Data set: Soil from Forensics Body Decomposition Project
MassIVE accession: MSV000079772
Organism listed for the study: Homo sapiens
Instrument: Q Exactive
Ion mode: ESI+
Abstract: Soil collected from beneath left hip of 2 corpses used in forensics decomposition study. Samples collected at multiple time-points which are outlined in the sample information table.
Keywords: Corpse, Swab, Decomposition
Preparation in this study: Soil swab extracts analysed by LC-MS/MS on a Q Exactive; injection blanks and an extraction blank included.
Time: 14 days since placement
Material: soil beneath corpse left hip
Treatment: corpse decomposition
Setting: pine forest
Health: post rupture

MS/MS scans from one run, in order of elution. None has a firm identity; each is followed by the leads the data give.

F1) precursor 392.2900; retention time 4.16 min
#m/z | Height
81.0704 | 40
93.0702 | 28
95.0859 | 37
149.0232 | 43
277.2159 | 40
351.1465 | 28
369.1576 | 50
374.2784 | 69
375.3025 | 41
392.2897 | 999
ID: By mass alone: 95.0859 C7H11+, 93.0702 C7H9+, 81.0704 C6H9+. No formula scored well. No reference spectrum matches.

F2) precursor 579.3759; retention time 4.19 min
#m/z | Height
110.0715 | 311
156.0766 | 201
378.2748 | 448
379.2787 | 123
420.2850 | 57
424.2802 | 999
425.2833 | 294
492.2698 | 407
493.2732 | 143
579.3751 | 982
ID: By mass alone: 156.0766 C6H10N3O2+, 110.0715 C5H8N3+. No formula scored well. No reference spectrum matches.

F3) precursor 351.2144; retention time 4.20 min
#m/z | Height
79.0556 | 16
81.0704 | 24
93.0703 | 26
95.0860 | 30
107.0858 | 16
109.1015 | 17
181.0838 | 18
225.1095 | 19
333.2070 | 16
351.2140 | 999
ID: Best ion formula, uncertain: C18H32NaO5+. Another ion of the same compound would help confirm this. Confidence 0.87.
Assigned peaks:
81.0704 C6H9+
93.0703 C7H9+
95.0860 C7H11+
107.0858 C8H11+
109.1015 C8H13+
181.0838 C8H14NaO3+
225.1095 C10H18NaO4+
351.2140 C18H32NaO5+ (precursor)

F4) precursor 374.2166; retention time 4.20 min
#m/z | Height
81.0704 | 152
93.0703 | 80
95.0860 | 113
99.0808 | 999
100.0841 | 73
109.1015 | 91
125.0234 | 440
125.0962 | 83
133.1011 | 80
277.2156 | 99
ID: Likely formula C18H28O7 ([M+NH4]+, ion C18H32NO7+). Confidence 0.88.
Candidates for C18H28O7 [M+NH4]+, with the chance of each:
OC1(O)C(C2COC3(CCCCC3)O2)OC2OC3(CCCCC3)OC21 0.23
OC1(O)OC(C2COC3(CCCCC3)O2)C2OC3(CCCCC3)OC21 0.23
not listed 0.54
Assigned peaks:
81.0704 C6H9+
93.0703 C7H9+
95.0860 C7H11+
99.0808 C6H11O+
109.1015 C8H13+
125.0234 C6H5O3+

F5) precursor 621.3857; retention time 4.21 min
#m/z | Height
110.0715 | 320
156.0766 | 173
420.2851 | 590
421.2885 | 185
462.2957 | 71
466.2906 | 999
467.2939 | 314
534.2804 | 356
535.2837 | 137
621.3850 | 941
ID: By mass alone: 156.0766 C6H10N3O2+, 110.0715 C5H8N3+. No formula scored well. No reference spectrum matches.

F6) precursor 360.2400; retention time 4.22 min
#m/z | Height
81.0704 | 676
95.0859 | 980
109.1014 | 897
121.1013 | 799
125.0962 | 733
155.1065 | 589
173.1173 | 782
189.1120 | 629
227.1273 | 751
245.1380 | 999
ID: Best ion formula, uncertain: C18H34NO6+. Confidence 0.61.
Assigned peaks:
81.0704 C6H9+
95.0859 C7H11+
109.1014 C8H13+
155.1065 C9H15O2+
173.1173 C9H17O3+
189.1120 C9H17O4+
227.1273 C12H19O4+
245.1380 C12H21O5+

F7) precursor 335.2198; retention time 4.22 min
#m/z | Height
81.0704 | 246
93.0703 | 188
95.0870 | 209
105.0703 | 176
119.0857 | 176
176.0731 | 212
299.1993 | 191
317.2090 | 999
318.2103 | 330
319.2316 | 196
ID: Precursor loses H2O to 317.2090, 2 H2O to 299.1993. By mass alone: 119.0857 C9H11+, 105.0703 C8H9+, 93.0703 C7H9+, 81.0704 C6H9+. No formula scored well. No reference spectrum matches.

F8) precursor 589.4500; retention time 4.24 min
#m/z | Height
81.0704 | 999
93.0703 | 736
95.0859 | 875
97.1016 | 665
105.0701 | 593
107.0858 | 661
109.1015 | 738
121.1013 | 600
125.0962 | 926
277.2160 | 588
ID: By mass alone: 109.1015 C8H13+, 107.0858 C8H11+, 105.0701 C8H9+, 97.1016 C7H13+, 95.0859 C7H11+, 93.0703 C7H9+, 81.0704 C6H9+. No formula scored well. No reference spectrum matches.

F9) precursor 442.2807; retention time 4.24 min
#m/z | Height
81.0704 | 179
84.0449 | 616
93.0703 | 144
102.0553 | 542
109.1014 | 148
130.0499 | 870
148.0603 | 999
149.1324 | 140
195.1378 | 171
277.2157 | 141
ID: Likely formula C23H39NO7 ([M+H]+, ion C23H40NO7+). Confidence 0.72.
Assigned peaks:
81.0704 C6H9+
84.0449 C4H6NO+
93.0703 C7H9+
102.0553 C4H8NO2+
109.1014 C8H13+
130.0499 C5H8NO3+
148.0603 C5H10NO4+
149.1324 C11H17+
195.1378 C12H19O2+
277.2157 C18H29O2+

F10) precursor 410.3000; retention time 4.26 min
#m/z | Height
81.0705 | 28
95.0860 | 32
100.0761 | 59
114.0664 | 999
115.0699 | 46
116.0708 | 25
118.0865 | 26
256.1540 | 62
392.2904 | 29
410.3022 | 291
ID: Candidate ion formulas, none certain: C22H40N3O4+ (91% of fragment height). Top candidate: [M+H]+ of C22H39N3O4. Under C22H40N3O4+: peaks explained: 256.1540 C13H22NO4+, 114.0664 C4H8N3O+, 100.0761 C5H10NO+. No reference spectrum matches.

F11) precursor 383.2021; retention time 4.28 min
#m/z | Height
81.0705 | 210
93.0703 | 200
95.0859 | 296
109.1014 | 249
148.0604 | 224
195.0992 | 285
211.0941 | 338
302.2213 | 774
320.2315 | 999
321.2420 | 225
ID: By mass alone: 109.1014 C8H13+, 95.0859 C7H11+, 93.0703 C7H9+, 81.0705 C6H9+. No formula scored well. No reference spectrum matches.

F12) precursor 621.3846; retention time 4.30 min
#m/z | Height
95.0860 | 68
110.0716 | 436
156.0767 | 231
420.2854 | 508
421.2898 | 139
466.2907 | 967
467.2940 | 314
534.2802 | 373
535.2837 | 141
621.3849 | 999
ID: By mass alone: 156.0767 C6H10N3O2+, 110.0716 C5H8N3+, 95.0860 C7H11+. No formula scored well. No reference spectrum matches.

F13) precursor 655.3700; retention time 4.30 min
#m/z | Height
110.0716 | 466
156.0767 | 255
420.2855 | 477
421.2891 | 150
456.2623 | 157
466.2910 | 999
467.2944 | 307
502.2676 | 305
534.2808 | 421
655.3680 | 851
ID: By mass alone: 156.0767 C6H10N3O2+, 110.0716 C5H8N3+. No formula scored well. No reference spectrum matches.

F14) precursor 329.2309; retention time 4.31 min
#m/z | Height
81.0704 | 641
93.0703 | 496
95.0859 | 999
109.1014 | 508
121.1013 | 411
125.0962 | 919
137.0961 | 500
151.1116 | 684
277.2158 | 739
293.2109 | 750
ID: Best ion formula, uncertain: C18H33O5+. A better scan would help confirm this. Confidence 0.86.
Assigned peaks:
81.0704 C6H9+
93.0703 C7H9+
95.0859 C7H11+
109.1014 C8H13+
137.0961 C9H13O+
151.1116 C10H15O+
293.2109 C18H29O3+

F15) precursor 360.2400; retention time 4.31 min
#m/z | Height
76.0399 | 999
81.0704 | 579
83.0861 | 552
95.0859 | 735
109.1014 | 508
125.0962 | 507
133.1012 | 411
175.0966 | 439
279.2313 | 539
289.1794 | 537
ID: Best ion formula, uncertain: C18H34NO6+. Confidence 0.74.
Assigned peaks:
76.0399 C2H6NO2+
81.0704 C6H9+
83.0861 C6H11+
95.0859 C7H11+
109.1014 C8H13+
175.0966 C8H15O4+
289.1794 C18H25O3+

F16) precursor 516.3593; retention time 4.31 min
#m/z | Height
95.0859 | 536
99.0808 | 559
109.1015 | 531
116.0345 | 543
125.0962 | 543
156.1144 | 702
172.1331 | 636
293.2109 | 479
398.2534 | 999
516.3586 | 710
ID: By mass alone: 116.0345 C4H6NO3+, 109.1015 C8H13+, 99.0808 C6H11O+, 95.0859 C7H11+. No formula scored well. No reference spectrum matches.

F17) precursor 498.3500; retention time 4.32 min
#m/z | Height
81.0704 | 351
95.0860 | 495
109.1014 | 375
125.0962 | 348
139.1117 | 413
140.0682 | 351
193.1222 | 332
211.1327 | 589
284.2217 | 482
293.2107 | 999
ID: By mass alone: 139.1117 C9H15O+, 109.1014 C8H13+, 95.0860 C7H11+, 81.0704 C6H9+. No formula scored well. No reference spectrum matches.

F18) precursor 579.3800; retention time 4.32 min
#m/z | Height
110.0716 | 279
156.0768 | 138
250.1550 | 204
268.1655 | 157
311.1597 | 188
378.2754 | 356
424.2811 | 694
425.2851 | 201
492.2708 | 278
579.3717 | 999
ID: By mass alone: 156.0768 C6H10N3O2+, 110.0716 C5H8N3+. No formula scored well. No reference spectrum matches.

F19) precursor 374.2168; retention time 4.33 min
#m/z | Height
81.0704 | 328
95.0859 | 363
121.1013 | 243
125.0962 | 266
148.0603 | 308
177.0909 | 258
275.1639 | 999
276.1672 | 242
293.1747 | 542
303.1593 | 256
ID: Best ion formula, uncertain: C18H32NO7+. Another ion of the same compound would help confirm this. Confidence 0.72.
Assigned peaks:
81.0704 C6H9+
95.0859 C7H11+
148.0603 C5H10NO4+
177.0909 C11H13O2+
275.1639 C17H23O3+
293.1747 C17H25O4+
303.1593 C18H23O4+

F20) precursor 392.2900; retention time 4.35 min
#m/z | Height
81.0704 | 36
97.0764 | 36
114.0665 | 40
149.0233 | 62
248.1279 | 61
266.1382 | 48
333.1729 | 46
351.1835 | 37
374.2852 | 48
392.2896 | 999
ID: Best ion formula, uncertain: C22H38N3O3+. Confidence 0.59.
Assigned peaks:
81.0704 C6H9+
97.0764 C5H9N2+
114.0665 C4H8N3O+
149.0233 C8H5O3+
248.1279 C14H18NO3+
392.2896 C22H38N3O3+ (precursor)

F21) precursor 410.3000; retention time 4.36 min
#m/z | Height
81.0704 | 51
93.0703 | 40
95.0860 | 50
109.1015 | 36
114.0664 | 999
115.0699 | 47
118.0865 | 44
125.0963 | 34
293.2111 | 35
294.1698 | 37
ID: By mass alone: 114.0664 C4H8N3O+, 81.0704 C6H9+. Candidate ion formulas, none certain: C22H40N3O4+ (88% of fragment height). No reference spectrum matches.

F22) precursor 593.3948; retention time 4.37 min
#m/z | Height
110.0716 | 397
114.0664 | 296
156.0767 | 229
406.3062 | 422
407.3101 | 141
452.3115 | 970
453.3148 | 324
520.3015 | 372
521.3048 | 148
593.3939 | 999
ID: By mass alone: 156.0767 C6H10N3O2+, 114.0664 C4H8N3O+, 110.0716 C5H8N3+. No formula scored well. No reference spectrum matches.

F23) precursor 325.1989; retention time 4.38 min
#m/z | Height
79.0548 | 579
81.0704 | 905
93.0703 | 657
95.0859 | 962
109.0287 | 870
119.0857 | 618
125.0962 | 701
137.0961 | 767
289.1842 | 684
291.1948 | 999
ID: Ion formula C18H29O5+; adduct and structure open. Confidence 0.99.
Assigned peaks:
79.0548 C6H7+
81.0704 C6H9+
93.0703 C7H9+
95.0859 C7H11+
109.0287 C6H5O2+
119.0857 C9H11+
137.0961 C9H13O+

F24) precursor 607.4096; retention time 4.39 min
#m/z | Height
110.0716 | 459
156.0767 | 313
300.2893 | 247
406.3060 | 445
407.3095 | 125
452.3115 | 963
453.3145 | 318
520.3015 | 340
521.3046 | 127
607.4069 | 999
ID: By mass alone: 156.0767 C6H10N3O2+, 110.0716 C5H8N3+. No formula scored well. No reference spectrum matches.

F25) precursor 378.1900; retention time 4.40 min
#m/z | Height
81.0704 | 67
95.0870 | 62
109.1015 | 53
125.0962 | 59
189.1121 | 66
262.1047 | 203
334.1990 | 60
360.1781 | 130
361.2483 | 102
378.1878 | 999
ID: Best ion formula, uncertain: C18H29NNaO6+. Another ion of the same compound would help confirm this. Confidence 0.67.
Assigned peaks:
81.0704 C6H9+
109.1015 C8H13+
189.1121 C9H17O4+
262.1047 C12H17NNaO4+
334.1990 C17H29NNaO4+
360.1781 C18H27NNaO5+
378.1878 C18H29NNaO6+ (precursor)

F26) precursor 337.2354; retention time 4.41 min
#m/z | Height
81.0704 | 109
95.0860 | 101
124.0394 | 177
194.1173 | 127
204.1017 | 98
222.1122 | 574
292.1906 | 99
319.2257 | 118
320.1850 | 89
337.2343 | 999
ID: Ion formula C18H34NaO4+; adduct and structure open. Another ion of the same compound would help confirm this.

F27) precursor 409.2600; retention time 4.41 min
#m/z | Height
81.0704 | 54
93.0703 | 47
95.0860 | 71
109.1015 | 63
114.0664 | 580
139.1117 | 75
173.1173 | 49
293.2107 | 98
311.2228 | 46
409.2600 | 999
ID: Best ion formula, uncertain: C23H37O6+. A better scan would help confirm this.

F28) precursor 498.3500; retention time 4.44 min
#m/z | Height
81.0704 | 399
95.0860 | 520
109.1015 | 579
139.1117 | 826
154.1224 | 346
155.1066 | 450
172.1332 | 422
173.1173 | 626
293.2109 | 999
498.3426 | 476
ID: By mass alone: 173.1173 C9H17O3+, 139.1117 C9H15O+, 109.1015 C8H13+, 95.0860 C7H11+, 81.0704 C6H9+. No formula scored well. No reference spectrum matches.

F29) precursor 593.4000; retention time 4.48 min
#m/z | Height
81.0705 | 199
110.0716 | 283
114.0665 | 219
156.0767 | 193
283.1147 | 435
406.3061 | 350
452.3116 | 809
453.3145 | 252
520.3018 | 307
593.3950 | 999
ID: By mass alone: 156.0767 C6H10N3O2+, 114.0665 C4H8N3O+, 110.0716 C5H8N3+, 81.0705 C6H9+. No formula scored well. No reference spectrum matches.

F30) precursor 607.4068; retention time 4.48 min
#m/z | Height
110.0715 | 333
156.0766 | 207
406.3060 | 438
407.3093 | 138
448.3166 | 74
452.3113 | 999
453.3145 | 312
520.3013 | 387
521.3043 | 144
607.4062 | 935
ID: By mass alone: 156.0766 C6H10N3O2+, 110.0715 C5H8N3+. No formula scored well. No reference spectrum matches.
